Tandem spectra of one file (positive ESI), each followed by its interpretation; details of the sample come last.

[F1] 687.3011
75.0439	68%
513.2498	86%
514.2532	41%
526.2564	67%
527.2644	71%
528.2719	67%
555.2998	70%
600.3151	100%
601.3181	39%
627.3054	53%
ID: Low-mass fragments fit 75.0439 C3H7O2+. Observed at 20.0 min.

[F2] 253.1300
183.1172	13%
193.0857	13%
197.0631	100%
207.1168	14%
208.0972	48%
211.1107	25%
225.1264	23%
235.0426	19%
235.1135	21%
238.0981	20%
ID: Not annotated. Observed at 15.1 min.

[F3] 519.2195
129.0526	4%
135.0806	3%
157.0472	61% C5H10NaO4+
157.0835	5% C6H14NaO3+
269.0793	7%
375.1409	10% C18H24NaO7+
385.1324	3%
403.1355	100% C19H24NaO8+
447.2939	20%
519.2183	68% precursor
ID: Tentative composition C25H36NaO10+. (p = 0.61). Observed at 15.2 min.

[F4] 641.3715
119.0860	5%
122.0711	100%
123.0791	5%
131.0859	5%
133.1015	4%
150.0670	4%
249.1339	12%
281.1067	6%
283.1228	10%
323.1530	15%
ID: Low-mass fragments fit 131.0859 C10H11+, 122.0711 C6H8N3+. Observed at 15.1 min.

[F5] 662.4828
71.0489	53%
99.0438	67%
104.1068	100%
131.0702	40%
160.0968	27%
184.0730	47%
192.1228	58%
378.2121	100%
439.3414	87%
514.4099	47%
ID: Tentative formulas, best first: C35H68NO10+ (score 0.68, explains 86%). Assuming C35H68NO10+: fragment formulas: 514.4099 C29H56NO6+, 439.3414 C26H47O5+, 378.2121 C17H32NO8+, 192.1228 C8H18NO4+, 160.0968 C7H14NO3+, 131.0702 C6H11O3+, 99.0438 C5H7O2+, 71.0489 C4H7O+. Observed at 19.2 min.

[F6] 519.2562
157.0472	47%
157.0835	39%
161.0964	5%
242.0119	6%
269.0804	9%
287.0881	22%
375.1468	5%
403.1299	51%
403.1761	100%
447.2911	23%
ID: Tentative composition C26H40NaO9+. Observed at 15.1 min.

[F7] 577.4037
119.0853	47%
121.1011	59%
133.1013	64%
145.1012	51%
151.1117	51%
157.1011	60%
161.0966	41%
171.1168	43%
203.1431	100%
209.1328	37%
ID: Tentative formulas, best first: C41H53O2+ (score 0.82, explains 91%). Top candidate: [M+H]+ of C41H52O2. Assuming C41H53O2+: assigned ions: 209.1328 C16H17+, 203.1431 C14H19O+, 171.1168 C13H15+, 161.0966 C11H13O+, 157.1011 C12H13+, 151.1117 C10H15O+, 145.1012 C11H13+, 133.1013 C10H13+, 121.1011 C9H13+, 119.0853 C9H11+. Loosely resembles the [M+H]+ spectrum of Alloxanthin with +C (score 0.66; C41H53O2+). Observed at 20.9 min.

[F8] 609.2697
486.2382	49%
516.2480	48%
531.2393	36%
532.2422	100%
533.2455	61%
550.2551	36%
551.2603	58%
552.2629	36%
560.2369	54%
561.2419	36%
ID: Tentative composition C35H37N4O6+. Observed at 20.7 min.

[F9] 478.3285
86.0973	100% C5H12N+
124.9999	40% C2H6O4P+
163.0157	69% C5H8O4P+
181.0263	21% C5H10O5P+
184.0734	21% C5H15NO4P+
283.2632	7% C18H35O2+
419.2563	38% C21H40O6P+ loss of C3H9N
420.2591	8%
447.2718	12%
478.3298	81% precursor
ID: Probably LPC 16:0, C24H50NO7P, as [M+H-H2O]+. (p = 0.81). Observed at 18.3 min.

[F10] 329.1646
91.0495	1%
91.0554	4%
237.1022	7% C15H13N2O+ loss of C7H8
238.1099	14% C15H14N2O+•
251.1178	11% C16H15N2O+ loss of C6H6
311.1069	1%
329.1646	100% precursor
ID: Likely formula C22H20N2O ([M+H]+, ion C22H21N2O+). (p = 0.89). Observed at 17.1 min.

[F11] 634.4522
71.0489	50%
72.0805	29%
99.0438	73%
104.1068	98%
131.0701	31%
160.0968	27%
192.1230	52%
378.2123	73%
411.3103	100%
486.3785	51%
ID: Tentative formulas, best first: C33H64NO10+ (score 0.70, explains 83%). Assuming C33H64NO10+: assigned ions: 486.3785 C27H52NO6+, 411.3103 C24H43O5+, 378.2123 C17H32NO8+, 192.1230 C8H18NO4+, 160.0968 C7H14NO3+, 131.0701 C6H11O3+, 99.0438 C5H7O2+, 71.0489 C4H7O+. Observed at 18.6 min.

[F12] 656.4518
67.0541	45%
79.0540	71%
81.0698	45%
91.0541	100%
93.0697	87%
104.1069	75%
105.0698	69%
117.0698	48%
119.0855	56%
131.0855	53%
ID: Tentative formulas, best first: C39H62NO7+ (score 0.82, explains 97%). Top candidate: [M+H]+ of C39H61NO7. Assuming C39H62NO7+: assigned ions: 131.0855 C10H11+, 119.0855 C9H11+, 117.0698 C9H9+, 105.0698 C8H9+, 104.1069 C5H14NO+, 93.0697 C7H9+, 91.0541 C7H7+, 81.0698 C6H9+, 79.0540 C6H7+, 67.0541 C5H7+. Observed at 18.6 min.

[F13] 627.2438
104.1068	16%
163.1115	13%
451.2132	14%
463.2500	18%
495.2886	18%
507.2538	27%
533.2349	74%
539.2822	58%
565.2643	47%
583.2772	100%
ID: Mass differences fit C6H8O6 to 451.2132. Low-mass fragments fit 163.1115 C11H15O+, 104.1068 C5H14NO+. Possible markers: 104.1068 (choline). Observed at 18.2 min.

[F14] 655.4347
133.1013	13% C10H13+
144.1018	21% C7H14NO2+
207.1380	14% C13H19O2+
236.1494	100% C10H22NO5+
237.1517	16%
426.3216	26% C24H44NO5+
427.3257	13% C28H45NS+•
444.3318	76% C24H46NO6+
445.3363	39% C28H47NOS+•
446.3474	25% C24H48NO6+
ID: Tentative composition C35H63N2O7S+. (p = 0.68). Observed at 21.9 min.

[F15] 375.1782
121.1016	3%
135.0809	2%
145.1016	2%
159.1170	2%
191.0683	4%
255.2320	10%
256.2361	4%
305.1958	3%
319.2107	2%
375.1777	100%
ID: Low-mass fragments fit 159.1170 C12H15+. Observed at 15.3 min.

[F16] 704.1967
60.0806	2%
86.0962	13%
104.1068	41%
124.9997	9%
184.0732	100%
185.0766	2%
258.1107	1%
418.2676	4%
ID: Low-mass fragments fit 104.1068 C5H14NO+, 86.0962 C5H12N+. Possible markers: 104.1068 (choline). Observed at 18.0 min.

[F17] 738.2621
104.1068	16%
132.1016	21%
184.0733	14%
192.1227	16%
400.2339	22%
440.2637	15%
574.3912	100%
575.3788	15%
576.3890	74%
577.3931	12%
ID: Low-mass fragments fit 132.1016 C6H14NO2+, 104.1068 C5H14NO+. Possible markers: 104.1068 (choline). Observed at 17.7 min.

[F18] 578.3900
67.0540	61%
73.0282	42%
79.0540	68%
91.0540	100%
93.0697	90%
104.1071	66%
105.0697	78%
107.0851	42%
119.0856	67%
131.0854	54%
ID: Low-mass fragments fit 131.0854 C10H11+, 119.0856 C9H11+, 107.0851 C8H11+, 105.0697 C8H9+, 104.1071 C5H14NO+, 93.0697 C7H9+, 91.0540 C7H7+, 79.0540 C6H7+, 73.0282 C3H5O2+, 67.0540 C5H7+. Possible markers: 104.1071 (choline), 91.0540 (benzyl or tropylium). Observed at 17.3 min.

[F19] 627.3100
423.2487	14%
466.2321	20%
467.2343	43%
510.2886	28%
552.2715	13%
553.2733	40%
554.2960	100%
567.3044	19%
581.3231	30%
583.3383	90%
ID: Tentative composition C36H41N4O6+. What was isolated is the M+2 isotope of that ion. Observed at 20.1 min.

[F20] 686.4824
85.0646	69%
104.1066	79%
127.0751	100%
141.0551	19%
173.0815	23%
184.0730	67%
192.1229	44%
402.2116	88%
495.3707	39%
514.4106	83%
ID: Low-mass fragments fit 127.0751 C7H11O2+, 104.1066 C5H14NO+, 85.0646 C5H9O+. Possible markers: 104.1066 (choline). Observed at 19.3 min.

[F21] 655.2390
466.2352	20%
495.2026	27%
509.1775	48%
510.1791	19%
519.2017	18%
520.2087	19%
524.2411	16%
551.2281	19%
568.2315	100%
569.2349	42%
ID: Tentative formulas, best first: C35H35N4O9+ (score 0.35, explains 94%). Observed at 19.4 min.

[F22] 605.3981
105.0697	74% C8H9+
119.0855	91% C9H11+
121.1011	100% C9H13+
133.1013	95% C10H13+
145.1011	69% C11H13+
157.1013	67% C12H13+
161.0963	68% C11H13O+
203.1432	91% C14H19O+
221.1329	63% C17H17+
501.2294	62%
ID: Tentative composition C42H53O3+. (p = 0.77). Observed at 20.8 min.

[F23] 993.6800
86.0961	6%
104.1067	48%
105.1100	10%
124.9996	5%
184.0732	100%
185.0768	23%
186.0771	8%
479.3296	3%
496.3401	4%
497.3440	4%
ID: Low-mass fragments fit 104.1067 C5H14NO+, 86.0961 C5H12N+. Possible markers: 104.1067 (choline). Observed at 18.3 min.

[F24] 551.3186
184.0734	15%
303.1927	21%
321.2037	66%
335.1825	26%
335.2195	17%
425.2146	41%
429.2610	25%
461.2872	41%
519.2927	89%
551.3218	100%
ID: Mass differences fit CH4O to 519.2927. Observed at 18.2 min.

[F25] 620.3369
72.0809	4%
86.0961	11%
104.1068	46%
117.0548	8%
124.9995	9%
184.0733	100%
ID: Low-mass fragments fit 117.0548 C5H9O3+, 104.1068 C5H14NO+, 86.0961 C5H12N+. Possible markers: 104.1068 (choline). Observed at 16.9 min.

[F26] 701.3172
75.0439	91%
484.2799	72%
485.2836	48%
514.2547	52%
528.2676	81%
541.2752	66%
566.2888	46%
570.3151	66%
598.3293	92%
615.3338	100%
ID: Low-mass fragments fit 75.0439 C3H7O2+. Tentative formulas, best first: C39H49N4O4S2+ (score 0.23, explains 100%). Observed at 20.8 min.

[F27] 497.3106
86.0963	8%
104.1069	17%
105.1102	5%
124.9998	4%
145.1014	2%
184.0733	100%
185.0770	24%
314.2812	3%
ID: Low-mass fragments fit 104.1069 C5H14NO+, 86.0963 C5H12N+. Possible markers: 104.1069 (choline). Observed at 18.2 min.

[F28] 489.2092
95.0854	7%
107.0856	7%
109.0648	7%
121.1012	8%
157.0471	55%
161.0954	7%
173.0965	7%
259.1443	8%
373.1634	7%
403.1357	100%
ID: Low-mass fragments fit 121.1012 C9H13+, 109.0648 C7H9O+, 107.0856 C8H11+, 95.0854 C7H11+. Observed at 15.8 min.

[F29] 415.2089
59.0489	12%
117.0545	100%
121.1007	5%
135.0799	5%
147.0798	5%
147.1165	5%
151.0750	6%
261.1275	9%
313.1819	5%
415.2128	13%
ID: Low-mass fragments fit 147.1165 C11H15+, 147.0798 C10H11O+, 135.0799 C9H11O+, 121.1007 C9H13+, 117.0545 C5H9O3+, 59.0489 C3H7O+. Observed at 15.9 min.

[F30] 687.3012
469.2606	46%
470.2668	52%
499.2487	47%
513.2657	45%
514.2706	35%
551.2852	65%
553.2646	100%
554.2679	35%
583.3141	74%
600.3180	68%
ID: No annotation. Observed at 20.9 min.

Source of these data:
Source given for the study: environmental samples
MS platform: Q Exactive
Preparation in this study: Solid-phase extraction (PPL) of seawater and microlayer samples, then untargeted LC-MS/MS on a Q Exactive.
Sample: extract: solid-phase extraction (PPL); material: total organic matter; setting: seaspray mesocosm
Study: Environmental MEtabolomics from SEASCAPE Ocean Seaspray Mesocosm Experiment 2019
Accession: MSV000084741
